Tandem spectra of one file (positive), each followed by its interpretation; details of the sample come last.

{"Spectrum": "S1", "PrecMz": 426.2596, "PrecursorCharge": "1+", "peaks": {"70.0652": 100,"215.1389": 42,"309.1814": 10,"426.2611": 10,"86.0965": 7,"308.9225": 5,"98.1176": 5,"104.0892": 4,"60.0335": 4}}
Fragments with one fitting formula: 86.0965 C5H12N+, 70.0652 C4H8N+. Tentative formulas, best first: C21H36N3O6+ (72% of fragment height). It comes off at 6.0 min.

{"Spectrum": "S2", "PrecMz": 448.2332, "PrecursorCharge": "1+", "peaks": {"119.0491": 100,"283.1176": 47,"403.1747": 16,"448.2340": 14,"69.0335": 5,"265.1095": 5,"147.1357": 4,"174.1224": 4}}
Ion formula probably C24H34NO7+. Confidence 0.64. It comes off at 6.1 min.
Assigned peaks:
- 69.0335 C4H5O+
- 119.0491 C8H7O+
- 283.1176 C14H19O6+
- 403.1747 C22H27O7+ (C2H7N lost)
- 448.2340 precursor

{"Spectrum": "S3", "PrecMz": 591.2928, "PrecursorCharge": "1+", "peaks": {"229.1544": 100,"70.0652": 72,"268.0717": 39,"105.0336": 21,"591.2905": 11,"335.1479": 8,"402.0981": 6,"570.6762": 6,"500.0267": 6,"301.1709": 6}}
Fragments with one fitting formula: 70.0652 C4H8N+. It comes off at 6.4 min.

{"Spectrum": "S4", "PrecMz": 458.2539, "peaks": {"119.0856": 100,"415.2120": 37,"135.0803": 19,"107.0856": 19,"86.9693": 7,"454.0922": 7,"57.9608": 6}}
Tentative formulas, best first: C26H36NO6+ (76% of fragment height). If C26H36NO6+: main product ions: 415.2120 C24H31O6+, 135.0803 C9H11O+, 119.0856 C9H11+, 107.0856 C8H11+. It comes off at 6.7 min.

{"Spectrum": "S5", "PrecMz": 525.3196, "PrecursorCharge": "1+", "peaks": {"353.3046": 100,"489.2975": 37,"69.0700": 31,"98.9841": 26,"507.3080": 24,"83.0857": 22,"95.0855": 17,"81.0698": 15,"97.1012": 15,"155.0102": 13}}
Tentatively the lipid LPG 19:1 (C25H49O9P, [M+H]+). Confidence 0.57. It comes off at 6.8 min.
Assigned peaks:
- 69.0700 C5H9+
- 81.0698 C6H9+
- 83.0857 C6H11+
- 95.0855 C7H11+
- 97.1012 C7H13+
- 98.9841 H4O4P+
- 155.0102 C3H8O5P+
- 353.3046 C22H41O3+
- 489.2975 C25H46O7P+ (2 H2O lost)
- 507.3080 C25H48O8P+ (H2O lost)

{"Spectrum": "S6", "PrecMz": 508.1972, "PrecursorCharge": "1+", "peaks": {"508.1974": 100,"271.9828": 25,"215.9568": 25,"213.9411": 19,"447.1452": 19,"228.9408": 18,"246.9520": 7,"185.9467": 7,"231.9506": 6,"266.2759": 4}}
Unknown. It comes off at 7.2 min.

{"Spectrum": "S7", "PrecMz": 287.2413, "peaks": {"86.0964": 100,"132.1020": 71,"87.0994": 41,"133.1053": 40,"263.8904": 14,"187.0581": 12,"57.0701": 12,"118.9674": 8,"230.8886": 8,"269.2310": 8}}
[M+H]+ of C16H31NO3; a weak lead is 2-(decanoylamino)hexanoic acid, CCCCCCCCCC(=O)NC(CCCC)C(=O)O or something close to it. Likely class: Carboxylic acids and derivatives. The selected precursor is its M+1 isotope peak. Confidence 0.50. It comes off at 7.2 min.

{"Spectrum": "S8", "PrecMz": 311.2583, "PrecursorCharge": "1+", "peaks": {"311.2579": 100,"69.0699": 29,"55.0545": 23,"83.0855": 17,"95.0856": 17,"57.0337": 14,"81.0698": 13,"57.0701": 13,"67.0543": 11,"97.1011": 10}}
Ion C19H35O3+, likely [M+H-H2O]+ of C19H36O4; structure open. Likely class: Glycerolipids. Confidence 0.88. It comes off at 7.7 min.
Assigned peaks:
- 55.0545 C4H7+
- 57.0337 C3H5O+
- 57.0701 C4H9+
- 67.0543 C5H7+
- 69.0699 C5H9+
- 81.0698 C6H9+
- 83.0855 C6H11+
- 95.0856 C7H11+
- 97.1011 C7H13+
- 311.2579 precursor

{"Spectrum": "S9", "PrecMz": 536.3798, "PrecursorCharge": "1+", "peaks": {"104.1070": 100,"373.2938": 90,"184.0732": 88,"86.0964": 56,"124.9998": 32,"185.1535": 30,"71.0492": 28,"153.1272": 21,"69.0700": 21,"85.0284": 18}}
Fragments with one fitting formula: 153.1272 C10H17O+, 104.1070 C5H14NO+, 86.0964 C5H12N+, 85.0284 C4H5O2+, 71.0492 C4H7O+, 69.0700 C5H9+. It comes off at 8.1 min.

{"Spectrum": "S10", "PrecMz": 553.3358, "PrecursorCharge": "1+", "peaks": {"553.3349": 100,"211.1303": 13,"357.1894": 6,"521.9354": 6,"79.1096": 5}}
Ion C28H50NaO9+, likely [M+Na]+ of C28H50O9; structure open. Likely class: Fatty Acyls. This scan alone may not settle the call. Confidence 0.91. It comes off at 8.2 min.
Assigned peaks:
- 211.1303 C10H20NaO3+
- 357.1894 C16H30NaO7+
- 553.3349 precursor
Structure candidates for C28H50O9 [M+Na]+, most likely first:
- CCCCCCCC=CC(CC(=O)O)OC(=O)CC(CCCCCCC)OC1OC(C)C(O)C(O)C1O (in silico) (9%)
- CCCCC=CCCCC(CC(=O)OC(CCCCCCC)CC(=O)O)OC1OC(C)C(O)C(O)C1O (7%)
- not listed (84%)

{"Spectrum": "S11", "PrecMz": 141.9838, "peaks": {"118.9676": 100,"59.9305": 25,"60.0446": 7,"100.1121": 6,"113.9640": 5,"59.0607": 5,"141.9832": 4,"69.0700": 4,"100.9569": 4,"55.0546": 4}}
Reads as inorganic or metal-containing ion. This scan alone may not settle the call. Confidence 0.78. It comes off at 8.2 min.

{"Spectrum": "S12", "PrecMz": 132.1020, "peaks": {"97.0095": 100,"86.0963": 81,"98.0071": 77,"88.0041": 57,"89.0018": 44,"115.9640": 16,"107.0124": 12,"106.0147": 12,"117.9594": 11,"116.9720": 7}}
Ion formula C6H14NO2+; adduct and structure open. Some main peaks are unassigned, so the spectrum may be mixed. It comes off at 9.1 min.

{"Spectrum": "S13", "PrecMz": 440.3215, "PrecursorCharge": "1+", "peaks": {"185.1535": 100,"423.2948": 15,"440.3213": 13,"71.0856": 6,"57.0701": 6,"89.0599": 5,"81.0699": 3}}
[M+NH4]+ of C21H42O8; best candidate, uncertain: CCCCCCCCC(=O)OCCOCCOCCOCCOCCOCCO. Likely class: Fatty Acyls. Confidence 0.65. It comes off at 9.9 min.
Assigned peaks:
- 57.0701 C4H9+
- 71.0856 C5H11+
- 89.0599 C4H9O2+
- 185.1535 C11H21O2+
- 423.2948 C21H43O8+ (NH3 lost)
- 440.3213 precursor
Structure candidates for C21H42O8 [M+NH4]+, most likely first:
- CCCCCCCCC(=O)OCCOCCOCCOCCOCCOCCO (65%)
- CC(CC(=O)OCCOCCOCCOCCOCCOCCO)CC(C)(C)C (5%)
- not listed (30%)

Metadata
Organism or sample type: Pseudomonas aeruginosa
Mass spectrometer: Q Exactive
Sample: strain: isolate VVP10; material: culture; extract: methanol; medium: Lysogeny Broth (LB); health: cystic fibrosis clinical isolate
Data set: P aeruginosa specialized metabolome
Keywords: cystic fibrosis, pseudomonas
